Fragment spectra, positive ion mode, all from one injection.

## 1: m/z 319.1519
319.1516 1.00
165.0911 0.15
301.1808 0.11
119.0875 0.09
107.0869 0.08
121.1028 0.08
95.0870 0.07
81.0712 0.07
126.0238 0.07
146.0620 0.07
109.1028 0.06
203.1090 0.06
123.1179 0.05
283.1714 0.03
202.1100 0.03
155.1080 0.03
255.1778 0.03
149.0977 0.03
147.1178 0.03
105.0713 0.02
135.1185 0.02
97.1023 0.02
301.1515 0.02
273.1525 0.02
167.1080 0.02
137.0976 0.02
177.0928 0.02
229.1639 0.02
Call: Tentative composition C16H24NaO5+. Retention time: 4.3 min.

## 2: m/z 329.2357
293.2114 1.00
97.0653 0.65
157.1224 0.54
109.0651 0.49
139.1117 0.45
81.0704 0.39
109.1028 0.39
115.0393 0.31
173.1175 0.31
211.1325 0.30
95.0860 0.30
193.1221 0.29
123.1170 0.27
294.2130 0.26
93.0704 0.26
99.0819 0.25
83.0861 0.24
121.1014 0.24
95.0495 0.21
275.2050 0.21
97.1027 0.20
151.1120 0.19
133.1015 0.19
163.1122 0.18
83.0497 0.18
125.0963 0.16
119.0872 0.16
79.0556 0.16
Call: Neutral losses: 3 H2O to 275.2050. By mass alone: 125.0963 C8H13O+, 123.1170 C9H15+, 121.1014 C9H13+, 115.0393 C5H7O3+, 109.0651 C7H9O+, 97.0653 C6H9O+, 95.0860 C7H11+, 95.0495 C6H7O+, 93.0704 C7H9+, 83.0861 C6H11+, 83.0497 C5H7O+, 81.0704 C6H9+. Retention time: 4.1 min.

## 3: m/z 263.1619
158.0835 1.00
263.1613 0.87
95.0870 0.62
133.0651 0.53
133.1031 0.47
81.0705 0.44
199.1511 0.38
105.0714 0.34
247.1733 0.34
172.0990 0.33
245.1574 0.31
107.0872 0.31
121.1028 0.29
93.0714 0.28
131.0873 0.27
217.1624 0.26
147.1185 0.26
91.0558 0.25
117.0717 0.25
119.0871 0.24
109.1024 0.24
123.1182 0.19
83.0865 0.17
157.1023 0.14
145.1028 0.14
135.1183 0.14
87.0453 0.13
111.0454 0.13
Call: Tentative composition C14H24NaO3+. This spectrum alone may not be enough to confirm it. Much of the strong signal is not assigned to this ion. Retention time: 4.6 min.

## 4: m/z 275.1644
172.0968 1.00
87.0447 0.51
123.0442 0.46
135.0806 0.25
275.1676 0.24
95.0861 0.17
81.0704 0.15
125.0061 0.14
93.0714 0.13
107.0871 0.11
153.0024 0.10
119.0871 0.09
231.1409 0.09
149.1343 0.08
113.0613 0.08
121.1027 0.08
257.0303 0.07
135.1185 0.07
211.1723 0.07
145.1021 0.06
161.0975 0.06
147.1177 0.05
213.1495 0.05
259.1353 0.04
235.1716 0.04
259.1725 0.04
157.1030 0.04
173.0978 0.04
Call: Tentative composition C17H23O3+. Retention time: 4.5 min.
Assigned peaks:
  275.1676 = precursor
  147.1177 = C11H15+
  145.1021 = C11H13+
  135.0806 = C9H11O+
  123.0442 = C7H7O2+
  95.0861 = C7H11+
  87.0447 = C4H7O2+
  81.0704 = C6H9+

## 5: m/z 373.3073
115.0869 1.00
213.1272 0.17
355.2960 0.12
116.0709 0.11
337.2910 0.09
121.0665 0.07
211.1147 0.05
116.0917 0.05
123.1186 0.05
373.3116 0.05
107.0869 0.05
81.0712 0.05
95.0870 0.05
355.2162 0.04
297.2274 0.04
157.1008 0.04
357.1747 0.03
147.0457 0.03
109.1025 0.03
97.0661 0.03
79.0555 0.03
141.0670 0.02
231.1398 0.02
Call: Ranked ion formulas (unconfirmed): C20H41N2O4+ (score 0.52, explains 34%). If right, neutral C20H40N2O4, [M+H]+. Assuming C20H41N2O4+: fragments: 355.2960 C20H39N2O3+, 116.0709 C5H10NO2+, 115.0869 C5H11N2O+. Retention time: 4.5 min.

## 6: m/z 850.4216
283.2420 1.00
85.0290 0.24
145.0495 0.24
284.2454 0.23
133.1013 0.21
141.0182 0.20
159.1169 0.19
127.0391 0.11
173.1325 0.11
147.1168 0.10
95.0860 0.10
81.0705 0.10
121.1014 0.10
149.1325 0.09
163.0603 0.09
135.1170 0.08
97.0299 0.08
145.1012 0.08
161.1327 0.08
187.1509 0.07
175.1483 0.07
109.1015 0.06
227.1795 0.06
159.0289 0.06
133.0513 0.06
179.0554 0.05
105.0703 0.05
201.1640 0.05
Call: By mass alone: 173.1325 C13H17+, 161.1327 C12H17+, 159.1169 C12H15+, 149.1325 C11H17+, 147.1168 C11H15+, 145.1012 C11H13+, 135.1170 C10H15+, 133.1013 C10H13+, 121.1014 C9H13+, 109.1015 C8H13+, 105.0703 C8H9+, 95.0860 C7H11+, 85.0290 C4H5O2+, 81.0705 C6H9+. Retention time: 4.6 min.

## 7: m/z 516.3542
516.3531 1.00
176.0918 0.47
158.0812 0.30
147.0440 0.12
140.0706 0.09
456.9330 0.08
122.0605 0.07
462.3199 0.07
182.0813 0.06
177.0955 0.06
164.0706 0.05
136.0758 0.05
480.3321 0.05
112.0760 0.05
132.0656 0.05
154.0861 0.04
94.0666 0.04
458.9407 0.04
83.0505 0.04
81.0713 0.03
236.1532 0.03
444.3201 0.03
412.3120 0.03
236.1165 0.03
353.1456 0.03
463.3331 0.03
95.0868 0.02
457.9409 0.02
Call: Ranked ion formulas (unconfirmed): C27H50NO8+ (score 0.30, explains 73%). By mass alone: 132.0656 C5H10NO3+, 122.0605 C7H8NO+, 112.0760 C6H10NO+. Retention time: 4.5 min.

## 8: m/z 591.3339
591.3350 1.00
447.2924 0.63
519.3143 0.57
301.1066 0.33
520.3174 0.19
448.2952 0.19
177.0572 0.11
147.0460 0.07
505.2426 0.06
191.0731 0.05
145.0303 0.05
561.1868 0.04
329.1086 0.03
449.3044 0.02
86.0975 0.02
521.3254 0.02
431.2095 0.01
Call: C27H52NaO12+; most likely C27H52O12 as [M+Na]+. No structure assigned. Likely class: Carboxylic acids and derivatives. Another ion of the same compound would help confirm this. Retention time: 4.3 min.
Assigned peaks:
  591.3350 = precursor
  519.3143 = C24H48NaO10+ (C3H4O2 lost)
  447.2924 = C21H44NaO8+
  329.1086 = C11H21O11+

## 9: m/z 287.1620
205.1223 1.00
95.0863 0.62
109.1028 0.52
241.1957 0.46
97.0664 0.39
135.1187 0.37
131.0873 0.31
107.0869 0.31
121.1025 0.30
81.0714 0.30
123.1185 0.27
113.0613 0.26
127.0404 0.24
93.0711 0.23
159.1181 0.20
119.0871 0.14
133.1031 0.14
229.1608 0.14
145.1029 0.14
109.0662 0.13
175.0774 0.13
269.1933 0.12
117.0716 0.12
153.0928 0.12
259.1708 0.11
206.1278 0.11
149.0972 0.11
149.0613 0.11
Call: By mass alone: 149.0972 C10H13O+, 95.0863 C7H11+. Retention time: 4.3 min.

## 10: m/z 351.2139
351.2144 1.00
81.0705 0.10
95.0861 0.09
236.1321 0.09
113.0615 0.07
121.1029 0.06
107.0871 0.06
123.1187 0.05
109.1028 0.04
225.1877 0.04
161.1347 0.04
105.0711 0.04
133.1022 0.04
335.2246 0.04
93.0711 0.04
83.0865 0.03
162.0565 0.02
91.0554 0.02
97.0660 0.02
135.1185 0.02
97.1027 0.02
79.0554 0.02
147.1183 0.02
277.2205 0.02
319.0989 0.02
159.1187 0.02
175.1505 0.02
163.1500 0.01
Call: Tentative composition C18H32NaO5+. This spectrum alone may not be enough to confirm it. Retention time: 4.6 min.

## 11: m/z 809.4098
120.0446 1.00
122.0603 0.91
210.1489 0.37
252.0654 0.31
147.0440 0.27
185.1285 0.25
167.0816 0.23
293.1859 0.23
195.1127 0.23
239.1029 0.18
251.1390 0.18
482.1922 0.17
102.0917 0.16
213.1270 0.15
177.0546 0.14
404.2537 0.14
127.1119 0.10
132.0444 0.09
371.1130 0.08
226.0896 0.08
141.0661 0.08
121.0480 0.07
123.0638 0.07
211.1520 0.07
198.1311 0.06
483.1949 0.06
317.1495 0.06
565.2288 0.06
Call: By mass alone: 141.0661 C6H9N2O2+, 122.0603 C7H8NO+, 102.0917 C5H12NO+. Retention time: 4.3 min.

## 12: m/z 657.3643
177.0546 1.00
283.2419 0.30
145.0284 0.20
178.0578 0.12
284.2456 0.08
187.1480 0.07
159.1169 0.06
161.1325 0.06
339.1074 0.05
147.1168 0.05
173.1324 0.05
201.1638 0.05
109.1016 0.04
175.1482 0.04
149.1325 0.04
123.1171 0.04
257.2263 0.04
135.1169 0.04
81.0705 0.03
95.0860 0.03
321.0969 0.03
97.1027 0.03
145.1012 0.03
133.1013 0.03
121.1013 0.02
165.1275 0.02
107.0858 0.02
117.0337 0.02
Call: By mass alone: 161.1325 C12H17+, 159.1169 C12H15+, 147.1168 C11H15+. Retention time: 4.3 min.

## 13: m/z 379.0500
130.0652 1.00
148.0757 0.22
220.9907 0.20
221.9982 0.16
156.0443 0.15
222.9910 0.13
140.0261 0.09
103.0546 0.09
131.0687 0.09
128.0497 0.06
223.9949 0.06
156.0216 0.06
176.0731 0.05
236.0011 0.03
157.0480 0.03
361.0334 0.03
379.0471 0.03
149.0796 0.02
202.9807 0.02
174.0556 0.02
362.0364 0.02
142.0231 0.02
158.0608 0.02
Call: By mass alone: 130.0652 C9H8N+, 128.0497 C9H6N+, 103.0546 C8H7+. Retention time: 4.6 min.

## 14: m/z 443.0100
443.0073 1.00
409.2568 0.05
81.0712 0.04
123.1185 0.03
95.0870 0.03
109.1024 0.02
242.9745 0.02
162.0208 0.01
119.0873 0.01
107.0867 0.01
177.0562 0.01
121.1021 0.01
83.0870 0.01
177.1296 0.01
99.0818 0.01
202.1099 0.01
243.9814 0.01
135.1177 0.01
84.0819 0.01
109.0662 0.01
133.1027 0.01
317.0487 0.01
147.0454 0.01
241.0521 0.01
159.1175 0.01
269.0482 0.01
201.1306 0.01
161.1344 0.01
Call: By mass alone: 159.1175 C12H15+, 135.1177 C10H15+, 121.1021 C9H13+. Retention time: 4.5 min.

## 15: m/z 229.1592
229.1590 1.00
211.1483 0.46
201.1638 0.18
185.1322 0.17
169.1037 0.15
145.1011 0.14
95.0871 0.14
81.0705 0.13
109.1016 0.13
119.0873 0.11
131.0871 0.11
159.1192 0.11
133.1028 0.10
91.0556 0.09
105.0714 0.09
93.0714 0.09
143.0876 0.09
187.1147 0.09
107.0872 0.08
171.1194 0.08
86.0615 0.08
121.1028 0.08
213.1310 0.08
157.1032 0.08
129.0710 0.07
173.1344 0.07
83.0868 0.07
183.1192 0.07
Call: Composition C16H21O+; not identified further. May be an in-source fragment. Retention time: 4.3 min.

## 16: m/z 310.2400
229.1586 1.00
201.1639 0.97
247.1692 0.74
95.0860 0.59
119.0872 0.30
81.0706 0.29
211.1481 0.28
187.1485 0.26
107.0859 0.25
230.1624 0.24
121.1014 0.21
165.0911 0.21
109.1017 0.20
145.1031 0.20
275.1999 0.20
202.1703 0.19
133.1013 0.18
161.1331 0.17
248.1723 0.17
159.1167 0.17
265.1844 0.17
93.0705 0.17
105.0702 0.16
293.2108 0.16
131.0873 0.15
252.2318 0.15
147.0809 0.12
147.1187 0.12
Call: Tentative composition C18H32NO3+. Retention time: 4.3 min.
Assigned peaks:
  293.2108 = C18H29O3+ (NH3 lost)
  275.1999 = C18H27O2+ (H2O + NH3 lost)
  252.2318 = C16H30NO+ (C2H2O2 lost)
  247.1692 = C16H23O2+ (C2H9NO lost)
  229.1586 = C16H21O+ (C2H11NO2 lost)
  211.1481 = C16H19+ (C2H13NO3 lost)
  201.1639 = C15H21+
  165.0911 = C10H13O2+
  161.1331 = C12H17+
  159.1167 = C12H15+
  147.0809 = C10H11O+
  133.1013 = C10H13+
  121.1014 = C9H13+
  109.1017 = C8H13+
  107.0859 = C8H11+
  105.0702 = C8H9+
  95.0860 = C7H11+
  93.0705 = C7H9+
  81.0706 = C6H9+

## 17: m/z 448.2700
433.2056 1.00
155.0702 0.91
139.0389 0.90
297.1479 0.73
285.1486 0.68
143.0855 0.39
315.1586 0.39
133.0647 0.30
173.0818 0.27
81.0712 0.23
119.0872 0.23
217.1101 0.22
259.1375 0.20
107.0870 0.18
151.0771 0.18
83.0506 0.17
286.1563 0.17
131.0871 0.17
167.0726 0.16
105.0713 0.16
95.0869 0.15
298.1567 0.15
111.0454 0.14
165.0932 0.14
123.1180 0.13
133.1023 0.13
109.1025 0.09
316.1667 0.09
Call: By mass alone: 143.0855 C11H11+, 133.1023 C10H13+, 123.1180 C9H15+. Retention time: 4.4 min.

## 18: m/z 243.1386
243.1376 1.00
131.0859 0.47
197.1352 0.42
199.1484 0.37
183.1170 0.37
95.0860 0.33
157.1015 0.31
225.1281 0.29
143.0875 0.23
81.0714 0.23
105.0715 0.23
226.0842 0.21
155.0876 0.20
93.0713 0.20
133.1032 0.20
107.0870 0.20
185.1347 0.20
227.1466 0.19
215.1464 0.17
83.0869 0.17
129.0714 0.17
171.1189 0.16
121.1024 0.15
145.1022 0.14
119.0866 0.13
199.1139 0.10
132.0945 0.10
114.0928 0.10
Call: Neutral losses: H2O to 225.1281, CO2 to 199.1484, C2H4O2 to 183.1170. By mass alone: 157.1015 C12H13+, 145.1022 C11H13+, 131.0859 C10H11+, 119.0866 C9H11+, 95.0860 C7H11+. Retention time: 4.5 min.

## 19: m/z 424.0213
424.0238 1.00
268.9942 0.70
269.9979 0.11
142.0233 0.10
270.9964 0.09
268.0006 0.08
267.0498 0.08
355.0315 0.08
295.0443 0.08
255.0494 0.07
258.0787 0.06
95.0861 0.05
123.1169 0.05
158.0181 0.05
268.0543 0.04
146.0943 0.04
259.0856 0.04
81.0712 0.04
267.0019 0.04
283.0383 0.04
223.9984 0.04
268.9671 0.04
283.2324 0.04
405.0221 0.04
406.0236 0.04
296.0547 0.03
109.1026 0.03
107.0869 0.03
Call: By mass alone: 123.1169 C9H15+, 95.0861 C7H11+. Retention time: 4.5 min.

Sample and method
Sample origin: Zea mays
MS platform: Q-Exactive
This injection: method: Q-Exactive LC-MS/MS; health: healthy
Title: 3D-Maize I
